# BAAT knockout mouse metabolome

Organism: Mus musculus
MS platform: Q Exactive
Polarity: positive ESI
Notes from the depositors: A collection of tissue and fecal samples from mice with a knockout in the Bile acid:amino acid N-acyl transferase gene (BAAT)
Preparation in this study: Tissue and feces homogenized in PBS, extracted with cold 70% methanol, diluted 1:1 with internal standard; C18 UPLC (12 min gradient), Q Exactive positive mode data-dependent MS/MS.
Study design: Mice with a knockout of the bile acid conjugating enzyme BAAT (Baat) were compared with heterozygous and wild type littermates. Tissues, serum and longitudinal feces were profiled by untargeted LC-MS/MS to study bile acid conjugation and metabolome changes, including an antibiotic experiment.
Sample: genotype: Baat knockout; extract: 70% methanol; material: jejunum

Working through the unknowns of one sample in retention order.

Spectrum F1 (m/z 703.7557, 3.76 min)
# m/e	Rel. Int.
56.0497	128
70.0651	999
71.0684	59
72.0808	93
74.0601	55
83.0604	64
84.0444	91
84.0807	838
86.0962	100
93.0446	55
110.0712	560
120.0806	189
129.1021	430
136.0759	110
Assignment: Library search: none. No confident formula. Low-mass fragments fit 136.0759 C8H10NO+, 129.1021 C6H13N2O+, 120.0806 C8H10N+, 110.0712 C5H8N3+, 93.0446 C5H5N2+, 86.0962 C5H12N+, 84.0807 C5H10N+, 84.0444 C4H6NO+, 83.0604 C4H7N2+, 74.0601 C3H8NO+, 72.0808 C4H10N+, 70.0651 C4H8N+, 56.0497 C3H6N+. Often a marker: 120.0806 (phenylalanine immonium), 110.0712 (histidine immonium), 84.0807 (lysine or pipecolate immonium); isomers are possible.

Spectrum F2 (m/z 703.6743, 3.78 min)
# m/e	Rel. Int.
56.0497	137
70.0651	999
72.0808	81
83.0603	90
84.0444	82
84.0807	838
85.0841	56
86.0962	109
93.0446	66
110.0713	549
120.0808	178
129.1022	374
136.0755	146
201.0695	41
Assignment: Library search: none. No confident formula. Low-mass fragments fit 136.0755 C8H10NO+, 129.1022 C6H13N2O+, 120.0808 C8H10N+, 110.0713 C5H8N3+, 93.0446 C5H5N2+, 86.0962 C5H12N+, 84.0807 C5H10N+, 84.0444 C4H6NO+, 83.0603 C4H7N2+, 72.0808 C4H10N+, 70.0651 C4H8N+, 56.0497 C3H6N+. Often a marker: 120.0808 (phenylalanine immonium), 110.0713 (histidine immonium), 84.0807 (lysine or pipecolate immonium); isomers are possible.

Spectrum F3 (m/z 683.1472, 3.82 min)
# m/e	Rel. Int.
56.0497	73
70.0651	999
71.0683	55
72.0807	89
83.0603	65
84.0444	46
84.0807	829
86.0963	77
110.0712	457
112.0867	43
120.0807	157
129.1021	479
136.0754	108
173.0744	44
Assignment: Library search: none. No confident formula. Low-mass fragments fit 136.0754 C8H10NO+, 129.1021 C6H13N2O+, 120.0807 C8H10N+, 110.0712 C5H8N3+, 86.0963 C5H12N+, 84.0807 C5H10N+, 83.0603 C4H7N2+, 72.0807 C4H10N+, 70.0651 C4H8N+, 56.0497 C3H6N+. Often a marker: 120.0807 (phenylalanine immonium), 110.0712 (histidine immonium), 84.0807 (lysine or pipecolate immonium); isomers are possible.
